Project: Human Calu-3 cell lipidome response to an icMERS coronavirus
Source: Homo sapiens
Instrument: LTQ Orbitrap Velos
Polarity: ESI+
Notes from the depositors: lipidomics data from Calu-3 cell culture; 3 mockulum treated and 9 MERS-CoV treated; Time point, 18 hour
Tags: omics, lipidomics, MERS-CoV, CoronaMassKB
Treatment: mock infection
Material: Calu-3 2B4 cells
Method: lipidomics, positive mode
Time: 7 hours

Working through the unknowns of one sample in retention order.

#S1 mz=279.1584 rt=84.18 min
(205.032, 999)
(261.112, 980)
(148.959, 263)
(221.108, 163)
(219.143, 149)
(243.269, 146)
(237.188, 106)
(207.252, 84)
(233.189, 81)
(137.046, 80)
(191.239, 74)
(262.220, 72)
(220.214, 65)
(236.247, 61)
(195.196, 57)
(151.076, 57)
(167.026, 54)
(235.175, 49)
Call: Composition C16H23O4+; not identified further. A better scan would help confirm this. Some main peaks are unassigned, so the spectrum may be mixed.

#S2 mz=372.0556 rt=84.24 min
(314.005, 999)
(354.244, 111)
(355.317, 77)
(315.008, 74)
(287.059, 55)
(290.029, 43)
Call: Reads as inorganic or metal-containing ion. A better scan would help confirm this.

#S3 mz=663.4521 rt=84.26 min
(495.266, 999) C30H40O4P+
(551.328, 736) C34H48O4P+
(607.391, 205) C38H56O4P+
(439.203, 129) C26H32O4P+
Call: Tentatively Tris(2,4-di-tert-butylphenyl)phosphate, CC(C)(C)c1ccc(OP(=O)(Oc2ccc(C(C)(C)C)cc2C(C)(C)C)Oc2ccc(C(C)(C)C)cc2C(C)(C)C)c(C(C)(C)C)c1 (C42H63O4P, [M+H]+). Likely class: Organic phosphoric acids and derivatives.
Ranked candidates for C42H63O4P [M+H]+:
  0.54 Tris(2,4-di-tert-butylphenyl)phosphate, CC(C)(C)c1ccc(OP(=O)(Oc2ccc(C(C)(C)C)cc2C(C)(C)C)Oc2ccc(C(C)(C)C)cc2C(C)(C)C)c(C(C)(C)C)c1
  0.04 tris(3,5-ditert-butylphenyl) phosphate, CC(C)(C)c1cc(OP(=O)(Oc2cc(C(C)(C)C)cc(C(C)(C)C)c2)Oc2cc(C(C)(C)C)cc(C(C)(C)C)c2)cc(C(C)(C)C)c1
  0.42 none of these

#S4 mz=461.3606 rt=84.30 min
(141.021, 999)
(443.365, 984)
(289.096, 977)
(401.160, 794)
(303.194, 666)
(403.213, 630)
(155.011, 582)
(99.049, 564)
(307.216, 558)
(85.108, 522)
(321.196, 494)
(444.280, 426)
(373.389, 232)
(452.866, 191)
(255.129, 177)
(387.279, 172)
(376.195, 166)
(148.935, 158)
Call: Tentative composition C29H49O4+. A better scan would help confirm this. Some main peaks are unassigned, so the spectrum may be mixed.

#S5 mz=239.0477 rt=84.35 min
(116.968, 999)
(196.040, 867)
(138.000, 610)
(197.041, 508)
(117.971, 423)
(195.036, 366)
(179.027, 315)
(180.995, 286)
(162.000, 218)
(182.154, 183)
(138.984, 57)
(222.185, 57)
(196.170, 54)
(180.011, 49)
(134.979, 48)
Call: Reads as inorganic or metal-containing ion. A better scan would help confirm this.

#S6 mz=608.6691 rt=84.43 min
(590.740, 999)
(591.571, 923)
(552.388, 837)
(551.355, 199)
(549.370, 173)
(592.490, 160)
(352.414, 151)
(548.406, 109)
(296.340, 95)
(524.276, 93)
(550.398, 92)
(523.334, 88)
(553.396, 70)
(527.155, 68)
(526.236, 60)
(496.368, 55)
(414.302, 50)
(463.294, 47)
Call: Tentative composition C41H86NO+. A better scan would help confirm this.

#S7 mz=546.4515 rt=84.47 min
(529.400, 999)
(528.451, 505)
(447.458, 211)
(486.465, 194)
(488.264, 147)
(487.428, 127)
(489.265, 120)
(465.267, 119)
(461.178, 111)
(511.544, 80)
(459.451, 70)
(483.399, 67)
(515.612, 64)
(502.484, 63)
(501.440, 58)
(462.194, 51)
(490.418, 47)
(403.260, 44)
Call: Tentative composition C34H60NO4+. A better scan would help confirm this.

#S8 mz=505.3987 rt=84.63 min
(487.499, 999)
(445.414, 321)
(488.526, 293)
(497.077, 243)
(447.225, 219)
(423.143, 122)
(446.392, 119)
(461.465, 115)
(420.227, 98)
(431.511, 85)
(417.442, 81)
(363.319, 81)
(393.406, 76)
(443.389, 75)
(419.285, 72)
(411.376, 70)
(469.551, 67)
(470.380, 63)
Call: Tentative composition C30H53N2O4+. A better scan would help confirm this.

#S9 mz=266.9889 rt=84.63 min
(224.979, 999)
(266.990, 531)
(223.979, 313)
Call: Reads as inorganic or metal-containing ion.

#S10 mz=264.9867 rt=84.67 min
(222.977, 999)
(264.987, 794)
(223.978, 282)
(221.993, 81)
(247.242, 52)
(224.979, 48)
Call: Ranked ion formulas (unconfirmed): C4H11O9P2+ 0.09. Mass differences fit C2H2O to 222.977.

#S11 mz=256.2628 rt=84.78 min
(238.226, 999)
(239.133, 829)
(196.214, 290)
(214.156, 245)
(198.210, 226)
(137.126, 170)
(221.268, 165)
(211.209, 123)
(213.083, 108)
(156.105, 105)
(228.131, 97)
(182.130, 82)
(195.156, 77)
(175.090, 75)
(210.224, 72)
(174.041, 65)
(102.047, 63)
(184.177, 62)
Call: Not annotated.

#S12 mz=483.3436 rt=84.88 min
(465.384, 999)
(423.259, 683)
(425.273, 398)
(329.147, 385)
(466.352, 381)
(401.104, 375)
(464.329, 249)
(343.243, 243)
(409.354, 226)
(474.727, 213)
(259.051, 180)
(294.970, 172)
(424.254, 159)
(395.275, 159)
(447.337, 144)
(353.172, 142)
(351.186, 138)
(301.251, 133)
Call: Tentative composition C29H48NaO4+. Another ion of the same compound would help confirm this.

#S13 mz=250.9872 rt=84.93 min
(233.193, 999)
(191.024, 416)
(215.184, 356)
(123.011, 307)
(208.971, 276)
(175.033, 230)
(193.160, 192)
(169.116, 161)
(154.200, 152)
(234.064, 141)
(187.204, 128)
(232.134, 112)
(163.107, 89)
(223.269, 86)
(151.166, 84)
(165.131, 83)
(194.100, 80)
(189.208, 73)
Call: Reads as inorganic or metal-containing ion. A better scan would help confirm this.

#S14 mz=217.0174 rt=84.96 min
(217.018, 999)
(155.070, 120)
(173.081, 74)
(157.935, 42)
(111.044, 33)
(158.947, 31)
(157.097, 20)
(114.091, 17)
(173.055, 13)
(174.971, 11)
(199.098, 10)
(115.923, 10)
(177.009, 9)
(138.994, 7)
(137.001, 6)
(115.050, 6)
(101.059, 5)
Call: Fragments with one fitting formula: 111.044 C6H7O2+.

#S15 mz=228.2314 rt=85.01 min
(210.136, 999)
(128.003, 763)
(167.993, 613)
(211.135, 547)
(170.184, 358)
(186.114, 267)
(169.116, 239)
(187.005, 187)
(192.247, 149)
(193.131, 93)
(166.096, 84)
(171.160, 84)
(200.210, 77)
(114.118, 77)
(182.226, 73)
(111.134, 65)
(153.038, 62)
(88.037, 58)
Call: Tentative composition C14H30NO+. Some main peaks are unassigned, so the spectrum may be mixed.

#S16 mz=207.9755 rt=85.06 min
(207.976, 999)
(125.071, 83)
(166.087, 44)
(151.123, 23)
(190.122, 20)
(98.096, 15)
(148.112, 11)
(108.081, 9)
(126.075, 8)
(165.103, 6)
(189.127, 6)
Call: No confident match or formula.

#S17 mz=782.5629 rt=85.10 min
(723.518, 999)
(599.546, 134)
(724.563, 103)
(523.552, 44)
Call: [M+Na]+ of PC 34:1, C42H82NO8P. A better scan would help confirm this.

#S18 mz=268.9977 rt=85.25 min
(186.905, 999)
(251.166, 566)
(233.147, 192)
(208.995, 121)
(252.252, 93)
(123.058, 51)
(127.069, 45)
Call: Likely salt cluster ion: C6H9O6Na4+. A better scan would help confirm this.

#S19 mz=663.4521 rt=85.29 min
(495.266, 999) C30H40O4P+
(551.328, 689) C34H48O4P+
(607.391, 181) C38H56O4P+
(439.203, 125) C26H32O4P+
Call: Tentatively Tris(2,4-di-tert-butylphenyl)phosphate, CC(C)(C)c1ccc(OP(=O)(Oc2ccc(C(C)(C)C)cc2C(C)(C)C)Oc2ccc(C(C)(C)C)cc2C(C)(C)C)c(C(C)(C)C)c1 (C42H63O4P, [M+H]+).
Ranked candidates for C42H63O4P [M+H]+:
  0.54 Tris(2,4-di-tert-butylphenyl)phosphate, CC(C)(C)c1ccc(OP(=O)(Oc2ccc(C(C)(C)C)cc2C(C)(C)C)Oc2ccc(C(C)(C)C)cc2C(C)(C)C)c(C(C)(C)C)c1
  0.04 tris(3,5-ditert-butylphenyl) phosphate, CC(C)(C)c1cc(OP(=O)(Oc2cc(C(C)(C)C)cc(C(C)(C)C)c2)Oc2cc(C(C)(C)C)cc(C(C)(C)C)c2)cc(C(C)(C)C)c1
  0.42 none of these

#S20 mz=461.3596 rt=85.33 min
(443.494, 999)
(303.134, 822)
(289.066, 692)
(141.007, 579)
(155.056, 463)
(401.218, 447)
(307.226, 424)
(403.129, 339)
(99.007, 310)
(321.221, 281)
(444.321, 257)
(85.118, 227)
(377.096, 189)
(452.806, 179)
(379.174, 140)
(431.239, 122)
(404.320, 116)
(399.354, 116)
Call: Tentative composition C29H49O4+. A better scan would help confirm this. Some main peaks are unassigned, so the spectrum may be mixed.

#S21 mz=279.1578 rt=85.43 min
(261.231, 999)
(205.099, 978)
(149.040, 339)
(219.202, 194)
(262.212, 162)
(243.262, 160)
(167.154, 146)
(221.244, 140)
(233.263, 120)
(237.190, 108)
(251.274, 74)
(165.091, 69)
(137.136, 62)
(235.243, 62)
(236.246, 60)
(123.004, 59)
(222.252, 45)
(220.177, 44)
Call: Composition C16H23O4+; not identified further. A better scan would help confirm this. Some main peaks are unassigned, so the spectrum may be mixed.

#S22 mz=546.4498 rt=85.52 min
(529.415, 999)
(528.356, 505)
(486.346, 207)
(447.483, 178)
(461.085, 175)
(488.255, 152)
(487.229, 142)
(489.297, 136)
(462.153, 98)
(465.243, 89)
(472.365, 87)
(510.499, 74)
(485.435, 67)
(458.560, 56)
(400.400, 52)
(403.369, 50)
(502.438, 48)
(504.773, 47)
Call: Tentative composition C34H60NO4+.

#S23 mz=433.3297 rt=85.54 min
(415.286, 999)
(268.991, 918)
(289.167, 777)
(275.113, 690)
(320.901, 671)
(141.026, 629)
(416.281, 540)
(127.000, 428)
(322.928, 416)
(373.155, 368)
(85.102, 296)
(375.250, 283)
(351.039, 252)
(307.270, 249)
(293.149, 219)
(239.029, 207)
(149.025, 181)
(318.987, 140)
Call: Tentative composition C27H45O4+. Some main peaks are unassigned, so the spectrum may be mixed.

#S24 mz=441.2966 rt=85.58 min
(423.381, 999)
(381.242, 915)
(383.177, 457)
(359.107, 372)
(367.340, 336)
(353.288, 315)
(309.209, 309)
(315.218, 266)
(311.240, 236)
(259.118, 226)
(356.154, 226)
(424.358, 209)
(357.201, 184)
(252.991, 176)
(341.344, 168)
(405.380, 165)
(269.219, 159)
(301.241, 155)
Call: Tentative composition C26H42NaO4+. A better scan would help confirm this.

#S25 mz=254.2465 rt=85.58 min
(254.248, 999) C16H32NO+ precursor
(219.211, 260) C16H27+
(237.221, 236) C16H29O+
(97.101, 65) C7H13+
(114.091, 63) C6H12NO+
(135.117, 63) C10H15+
(177.009, 62)
(149.133, 61)
(128.107, 54) C7H14NO+
(95.085, 50) C7H11+
(168.992, 48)
(109.101, 46) C8H13+
(121.101, 44) C9H13+
(163.148, 42)
(123.117, 37) C9H15+
(142.123, 37) C8H16NO+
(111.117, 36) C8H15+
(100.076, 33) C5H10NO+
Call: Likely formula C16H31NO ([M+H]+, ion C16H32NO+).
